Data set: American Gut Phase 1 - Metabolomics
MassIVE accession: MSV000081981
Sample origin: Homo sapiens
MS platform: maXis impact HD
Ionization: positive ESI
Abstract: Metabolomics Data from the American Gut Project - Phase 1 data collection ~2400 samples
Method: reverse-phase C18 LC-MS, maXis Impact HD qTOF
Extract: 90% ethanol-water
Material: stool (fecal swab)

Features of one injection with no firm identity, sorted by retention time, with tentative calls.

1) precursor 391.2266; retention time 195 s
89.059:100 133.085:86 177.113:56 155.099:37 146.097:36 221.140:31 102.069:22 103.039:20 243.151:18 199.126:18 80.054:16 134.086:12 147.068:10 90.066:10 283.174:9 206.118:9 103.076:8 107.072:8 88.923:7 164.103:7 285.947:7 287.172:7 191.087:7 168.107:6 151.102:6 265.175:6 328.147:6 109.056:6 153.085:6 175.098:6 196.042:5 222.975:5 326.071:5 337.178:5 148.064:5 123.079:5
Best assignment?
Likely magnesium adduct ion: MgC14H36N2O7Na+.

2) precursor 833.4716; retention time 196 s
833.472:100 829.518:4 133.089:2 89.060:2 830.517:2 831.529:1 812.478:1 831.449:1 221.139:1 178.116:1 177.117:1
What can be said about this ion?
Ion formula probably C36H74NaO19+. This ion alone may not settle the call.

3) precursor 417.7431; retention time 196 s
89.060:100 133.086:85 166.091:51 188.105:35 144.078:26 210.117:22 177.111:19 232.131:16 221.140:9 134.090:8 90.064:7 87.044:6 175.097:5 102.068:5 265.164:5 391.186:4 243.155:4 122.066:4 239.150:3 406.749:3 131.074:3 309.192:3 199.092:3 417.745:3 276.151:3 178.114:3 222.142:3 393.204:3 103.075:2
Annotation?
Small ions: 89.060 C4H9O2+, 87.044 C4H7O2+.

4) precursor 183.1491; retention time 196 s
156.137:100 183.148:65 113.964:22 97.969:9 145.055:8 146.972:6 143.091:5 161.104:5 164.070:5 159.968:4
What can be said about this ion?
The ion is C10H19N2O+. A better scan would help confirm this.

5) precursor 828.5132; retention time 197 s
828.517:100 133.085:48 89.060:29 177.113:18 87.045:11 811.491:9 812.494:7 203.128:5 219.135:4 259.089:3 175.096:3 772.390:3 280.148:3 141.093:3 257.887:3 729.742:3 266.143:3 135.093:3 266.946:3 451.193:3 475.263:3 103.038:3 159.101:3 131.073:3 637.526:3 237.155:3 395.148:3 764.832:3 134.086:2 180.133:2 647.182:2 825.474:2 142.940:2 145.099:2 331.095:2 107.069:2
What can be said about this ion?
Ion formula probably C36H78NO19+. A better scan would help confirm this.

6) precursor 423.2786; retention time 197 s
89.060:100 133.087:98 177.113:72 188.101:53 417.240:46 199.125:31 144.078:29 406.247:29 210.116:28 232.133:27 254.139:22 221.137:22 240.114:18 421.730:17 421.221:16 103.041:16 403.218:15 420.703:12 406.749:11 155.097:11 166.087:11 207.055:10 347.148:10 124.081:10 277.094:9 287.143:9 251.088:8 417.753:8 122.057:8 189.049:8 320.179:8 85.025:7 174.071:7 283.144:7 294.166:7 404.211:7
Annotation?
Small ions: 89.060 C4H9O2+.

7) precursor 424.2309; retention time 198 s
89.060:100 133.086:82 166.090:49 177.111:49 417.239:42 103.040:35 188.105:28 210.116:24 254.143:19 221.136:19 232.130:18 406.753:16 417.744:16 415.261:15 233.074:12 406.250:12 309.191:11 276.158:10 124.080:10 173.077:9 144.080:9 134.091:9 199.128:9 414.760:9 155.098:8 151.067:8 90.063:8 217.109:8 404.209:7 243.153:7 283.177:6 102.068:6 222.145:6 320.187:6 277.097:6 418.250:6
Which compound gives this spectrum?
Likely magnesium adduct ion: MgC16H37N4O5Cl+.

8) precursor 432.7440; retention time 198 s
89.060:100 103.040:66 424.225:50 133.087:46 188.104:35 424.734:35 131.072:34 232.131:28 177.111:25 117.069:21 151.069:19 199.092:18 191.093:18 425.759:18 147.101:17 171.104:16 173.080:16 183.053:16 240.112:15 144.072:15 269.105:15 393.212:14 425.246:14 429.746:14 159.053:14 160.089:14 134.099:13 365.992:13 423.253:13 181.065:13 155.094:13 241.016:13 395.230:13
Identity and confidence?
Small ions: 89.060 C4H9O2+.

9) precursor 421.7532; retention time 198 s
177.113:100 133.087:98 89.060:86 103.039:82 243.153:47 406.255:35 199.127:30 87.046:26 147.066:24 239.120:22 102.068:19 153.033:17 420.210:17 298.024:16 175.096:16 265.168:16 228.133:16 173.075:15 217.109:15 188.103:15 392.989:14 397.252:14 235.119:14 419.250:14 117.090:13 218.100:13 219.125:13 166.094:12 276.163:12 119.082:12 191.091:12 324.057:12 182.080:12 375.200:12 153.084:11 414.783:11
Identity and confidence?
Small ions: 103.039 C4H7O3+, 89.060 C4H9O2+.

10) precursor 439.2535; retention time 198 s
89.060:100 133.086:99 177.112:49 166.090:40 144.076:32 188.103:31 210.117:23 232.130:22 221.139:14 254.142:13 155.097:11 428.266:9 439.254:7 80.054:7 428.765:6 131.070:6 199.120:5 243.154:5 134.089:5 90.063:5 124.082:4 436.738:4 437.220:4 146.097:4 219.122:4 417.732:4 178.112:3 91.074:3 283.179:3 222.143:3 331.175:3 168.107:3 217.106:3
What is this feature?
Ion formula probably C20H39O10+. This ion alone may not settle the call.
Peak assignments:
- 439.254: C20H39O10+ (precursor)
- 221.139: C10H21O5+
- 177.112: C8H17O4+
- 131.070: C6H11O3+
- 89.060: C4H9O2+

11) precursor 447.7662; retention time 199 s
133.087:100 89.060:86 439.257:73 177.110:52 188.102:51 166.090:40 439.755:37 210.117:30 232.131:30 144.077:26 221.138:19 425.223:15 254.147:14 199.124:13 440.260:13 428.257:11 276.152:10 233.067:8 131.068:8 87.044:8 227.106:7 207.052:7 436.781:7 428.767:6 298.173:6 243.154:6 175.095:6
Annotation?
Small ions: 89.060 C4H9O2+, 87.044 C4H7O2+.

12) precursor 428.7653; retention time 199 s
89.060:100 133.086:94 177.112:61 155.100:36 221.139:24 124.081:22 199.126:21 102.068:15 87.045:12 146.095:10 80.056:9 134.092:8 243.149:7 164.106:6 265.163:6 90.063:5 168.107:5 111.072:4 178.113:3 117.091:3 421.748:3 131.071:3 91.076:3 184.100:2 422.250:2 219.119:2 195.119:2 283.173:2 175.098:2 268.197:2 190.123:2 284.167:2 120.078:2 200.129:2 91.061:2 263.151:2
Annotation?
Small ions: 89.060 C4H9O2+, 87.045 C4H7O2+.

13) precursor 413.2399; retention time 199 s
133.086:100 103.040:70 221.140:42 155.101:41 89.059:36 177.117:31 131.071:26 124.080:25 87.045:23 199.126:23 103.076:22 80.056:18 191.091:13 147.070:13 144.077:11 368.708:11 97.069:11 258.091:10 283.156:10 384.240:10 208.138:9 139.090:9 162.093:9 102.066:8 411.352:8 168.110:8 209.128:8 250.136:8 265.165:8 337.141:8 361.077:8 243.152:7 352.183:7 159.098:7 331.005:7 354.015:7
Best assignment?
Ion formula probably C18H37O10+. A better scan would help confirm this.

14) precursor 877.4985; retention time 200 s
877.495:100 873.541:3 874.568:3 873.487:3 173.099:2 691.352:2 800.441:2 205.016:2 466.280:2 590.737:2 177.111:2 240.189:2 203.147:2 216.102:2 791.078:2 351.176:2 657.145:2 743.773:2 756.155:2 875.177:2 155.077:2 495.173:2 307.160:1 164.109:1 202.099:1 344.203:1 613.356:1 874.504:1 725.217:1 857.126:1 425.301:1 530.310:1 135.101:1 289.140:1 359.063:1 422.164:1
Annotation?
Ion formula probably C38H78NaO20+. This ion alone may not settle the call.

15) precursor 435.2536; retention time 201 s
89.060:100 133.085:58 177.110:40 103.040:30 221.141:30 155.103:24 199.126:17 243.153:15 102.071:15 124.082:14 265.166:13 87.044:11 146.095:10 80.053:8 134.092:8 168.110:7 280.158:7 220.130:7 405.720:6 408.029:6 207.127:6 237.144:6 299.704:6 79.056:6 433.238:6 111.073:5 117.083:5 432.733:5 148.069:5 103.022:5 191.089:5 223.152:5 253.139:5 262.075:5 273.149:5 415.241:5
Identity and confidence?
Small ions: 103.040 C4H7O3+, 89.060 C4H9O2+, 87.044 C4H7O2+.

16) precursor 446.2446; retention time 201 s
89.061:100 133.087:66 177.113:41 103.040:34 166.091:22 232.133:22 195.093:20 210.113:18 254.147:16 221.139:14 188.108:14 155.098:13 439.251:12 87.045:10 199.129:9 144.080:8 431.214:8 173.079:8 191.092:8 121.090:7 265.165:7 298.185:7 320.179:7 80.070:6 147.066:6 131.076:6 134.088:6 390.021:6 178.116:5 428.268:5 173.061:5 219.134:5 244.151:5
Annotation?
Likely magnesium adduct ion: MgC14H38N4O10+.
